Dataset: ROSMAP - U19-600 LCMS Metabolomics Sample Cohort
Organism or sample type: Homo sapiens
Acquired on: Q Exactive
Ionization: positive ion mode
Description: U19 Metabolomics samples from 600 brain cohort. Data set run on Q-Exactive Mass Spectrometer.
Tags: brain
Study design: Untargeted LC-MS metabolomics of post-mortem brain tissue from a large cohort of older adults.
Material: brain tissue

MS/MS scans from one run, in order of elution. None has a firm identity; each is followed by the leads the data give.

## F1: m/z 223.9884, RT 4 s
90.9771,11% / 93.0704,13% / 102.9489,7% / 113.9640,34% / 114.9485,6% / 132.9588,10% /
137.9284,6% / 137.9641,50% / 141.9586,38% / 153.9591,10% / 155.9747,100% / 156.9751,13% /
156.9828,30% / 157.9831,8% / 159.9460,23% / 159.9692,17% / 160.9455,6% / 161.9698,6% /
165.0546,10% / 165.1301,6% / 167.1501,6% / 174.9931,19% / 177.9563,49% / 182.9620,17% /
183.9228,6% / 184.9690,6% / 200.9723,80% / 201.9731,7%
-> Likely inorganic or metal-containing ion. Estimated probability 0.80.

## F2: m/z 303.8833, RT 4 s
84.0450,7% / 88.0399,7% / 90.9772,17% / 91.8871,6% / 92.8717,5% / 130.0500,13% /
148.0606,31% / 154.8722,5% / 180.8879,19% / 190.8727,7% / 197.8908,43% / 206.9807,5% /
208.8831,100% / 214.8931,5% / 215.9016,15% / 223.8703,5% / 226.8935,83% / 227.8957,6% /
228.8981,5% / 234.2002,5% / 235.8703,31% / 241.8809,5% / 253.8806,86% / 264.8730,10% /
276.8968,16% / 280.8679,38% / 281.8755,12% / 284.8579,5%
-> Likely inorganic or metal-containing ion. Estimated probability 0.80.

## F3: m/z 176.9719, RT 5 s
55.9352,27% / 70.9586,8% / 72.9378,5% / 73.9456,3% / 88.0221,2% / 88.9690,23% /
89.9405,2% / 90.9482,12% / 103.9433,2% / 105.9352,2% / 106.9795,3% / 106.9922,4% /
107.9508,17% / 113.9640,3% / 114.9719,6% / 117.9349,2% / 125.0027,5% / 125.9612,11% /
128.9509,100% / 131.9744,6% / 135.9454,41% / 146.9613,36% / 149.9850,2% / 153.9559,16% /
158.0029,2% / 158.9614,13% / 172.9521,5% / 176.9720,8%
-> Likely inorganic or metal-containing ion. Estimated probability 0.80.

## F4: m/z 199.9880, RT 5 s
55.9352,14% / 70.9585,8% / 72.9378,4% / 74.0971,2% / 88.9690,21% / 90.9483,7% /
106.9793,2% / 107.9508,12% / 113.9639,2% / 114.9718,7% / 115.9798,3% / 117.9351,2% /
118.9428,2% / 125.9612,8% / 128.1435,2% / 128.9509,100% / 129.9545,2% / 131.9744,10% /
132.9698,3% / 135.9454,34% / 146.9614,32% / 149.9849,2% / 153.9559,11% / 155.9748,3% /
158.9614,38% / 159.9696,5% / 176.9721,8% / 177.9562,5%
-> Likely inorganic or metal-containing ion. Estimated probability 0.80.

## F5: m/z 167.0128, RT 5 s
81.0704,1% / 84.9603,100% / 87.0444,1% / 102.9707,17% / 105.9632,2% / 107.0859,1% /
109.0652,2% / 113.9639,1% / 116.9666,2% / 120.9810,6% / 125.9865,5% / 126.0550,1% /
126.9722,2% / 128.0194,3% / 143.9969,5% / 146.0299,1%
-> Likely inorganic or metal-containing ion. Estimated probability 0.80.

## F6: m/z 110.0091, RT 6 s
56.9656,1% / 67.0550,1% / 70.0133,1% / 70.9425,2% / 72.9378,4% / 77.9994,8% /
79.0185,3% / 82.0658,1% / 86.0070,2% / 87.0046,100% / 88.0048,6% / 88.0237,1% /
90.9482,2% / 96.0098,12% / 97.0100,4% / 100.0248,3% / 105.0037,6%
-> Probably not a sample metabolite as such: magnesium adduct ion, MgC3H4NO2+. Estimated probability 0.94.

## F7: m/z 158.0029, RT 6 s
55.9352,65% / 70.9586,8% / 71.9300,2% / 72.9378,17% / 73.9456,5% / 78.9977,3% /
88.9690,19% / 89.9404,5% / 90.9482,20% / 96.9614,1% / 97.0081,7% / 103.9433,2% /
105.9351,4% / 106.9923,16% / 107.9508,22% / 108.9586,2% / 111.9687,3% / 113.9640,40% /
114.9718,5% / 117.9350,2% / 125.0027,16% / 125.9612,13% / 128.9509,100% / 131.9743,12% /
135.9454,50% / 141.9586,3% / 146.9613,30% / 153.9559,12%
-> Likely inorganic or metal-containing ion. Estimated probability 0.80.

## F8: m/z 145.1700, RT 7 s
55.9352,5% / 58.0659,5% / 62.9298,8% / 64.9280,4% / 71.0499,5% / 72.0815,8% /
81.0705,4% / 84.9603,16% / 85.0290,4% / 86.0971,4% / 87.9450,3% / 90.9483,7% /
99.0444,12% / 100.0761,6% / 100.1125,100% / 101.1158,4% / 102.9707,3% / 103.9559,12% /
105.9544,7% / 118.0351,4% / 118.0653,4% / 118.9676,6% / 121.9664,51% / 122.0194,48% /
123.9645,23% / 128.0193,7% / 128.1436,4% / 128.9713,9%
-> C8H21N2+; most likely C8H20N2 as [M+H]+. No structure assigned. Some main peaks are unassigned, so the spectrum may be mixed.

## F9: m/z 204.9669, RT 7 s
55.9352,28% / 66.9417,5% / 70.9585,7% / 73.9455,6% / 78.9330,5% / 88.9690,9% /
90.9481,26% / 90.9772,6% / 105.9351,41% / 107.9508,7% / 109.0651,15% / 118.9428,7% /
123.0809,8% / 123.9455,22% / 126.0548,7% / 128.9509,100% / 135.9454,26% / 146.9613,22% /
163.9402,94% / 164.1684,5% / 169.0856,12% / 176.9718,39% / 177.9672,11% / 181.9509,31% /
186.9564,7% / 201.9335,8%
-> Likely inorganic or metal-containing ion. Estimated probability 0.80.

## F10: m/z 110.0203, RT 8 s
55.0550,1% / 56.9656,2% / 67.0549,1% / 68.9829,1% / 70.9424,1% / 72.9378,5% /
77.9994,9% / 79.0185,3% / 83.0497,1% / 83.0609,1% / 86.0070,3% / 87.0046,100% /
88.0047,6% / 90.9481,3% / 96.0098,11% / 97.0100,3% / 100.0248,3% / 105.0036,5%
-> Probably not a sample metabolite as such: magnesium adduct ion, MgC2H4N3O+. A better scan would help confirm this. Estimated probability 0.89.

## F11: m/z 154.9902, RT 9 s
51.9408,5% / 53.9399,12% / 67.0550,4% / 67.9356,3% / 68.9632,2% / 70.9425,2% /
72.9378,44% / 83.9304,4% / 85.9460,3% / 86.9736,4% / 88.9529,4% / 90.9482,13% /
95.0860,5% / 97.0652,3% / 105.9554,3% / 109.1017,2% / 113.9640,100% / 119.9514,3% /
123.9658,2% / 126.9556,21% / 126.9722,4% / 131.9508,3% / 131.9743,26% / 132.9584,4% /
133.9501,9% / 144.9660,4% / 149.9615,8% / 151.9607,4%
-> Likely inorganic or metal-containing ion. Estimated probability 0.80.

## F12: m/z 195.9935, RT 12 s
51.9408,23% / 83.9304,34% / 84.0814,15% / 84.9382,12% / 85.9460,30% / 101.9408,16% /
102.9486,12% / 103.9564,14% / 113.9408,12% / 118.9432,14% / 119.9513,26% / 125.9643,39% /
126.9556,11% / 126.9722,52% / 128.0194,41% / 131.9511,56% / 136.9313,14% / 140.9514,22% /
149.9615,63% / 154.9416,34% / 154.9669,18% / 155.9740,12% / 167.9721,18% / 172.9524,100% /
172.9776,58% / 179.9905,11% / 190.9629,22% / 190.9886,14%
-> Likely inorganic or metal-containing ion. Estimated probability 0.80.

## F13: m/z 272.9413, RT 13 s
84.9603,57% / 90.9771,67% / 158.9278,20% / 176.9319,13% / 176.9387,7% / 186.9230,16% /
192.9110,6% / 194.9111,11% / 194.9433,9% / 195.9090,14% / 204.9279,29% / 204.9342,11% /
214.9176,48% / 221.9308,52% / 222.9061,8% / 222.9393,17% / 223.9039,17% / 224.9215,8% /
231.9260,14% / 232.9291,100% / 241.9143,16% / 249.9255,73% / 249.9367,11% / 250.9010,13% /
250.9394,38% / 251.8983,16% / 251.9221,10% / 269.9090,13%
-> Likely inorganic or metal-containing ion. Estimated probability 0.80.

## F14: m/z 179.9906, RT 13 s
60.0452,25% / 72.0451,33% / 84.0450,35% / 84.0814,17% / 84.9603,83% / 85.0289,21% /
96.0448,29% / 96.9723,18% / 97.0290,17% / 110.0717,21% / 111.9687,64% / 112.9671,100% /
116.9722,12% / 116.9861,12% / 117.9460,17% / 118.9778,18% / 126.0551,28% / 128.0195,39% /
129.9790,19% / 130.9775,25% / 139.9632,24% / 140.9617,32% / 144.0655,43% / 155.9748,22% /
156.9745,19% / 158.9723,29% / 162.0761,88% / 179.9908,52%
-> Likely inorganic or metal-containing ion. A better scan would help confirm this. Estimated probability 0.78.

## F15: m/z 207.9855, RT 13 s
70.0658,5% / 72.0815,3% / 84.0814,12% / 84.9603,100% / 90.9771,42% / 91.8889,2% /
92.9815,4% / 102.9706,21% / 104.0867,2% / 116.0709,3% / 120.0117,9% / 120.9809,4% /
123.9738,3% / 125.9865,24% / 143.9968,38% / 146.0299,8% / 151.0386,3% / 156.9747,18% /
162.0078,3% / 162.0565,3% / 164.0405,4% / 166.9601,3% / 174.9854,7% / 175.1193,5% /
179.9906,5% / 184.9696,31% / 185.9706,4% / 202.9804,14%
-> Likely inorganic or metal-containing ion. Estimated probability 0.80.
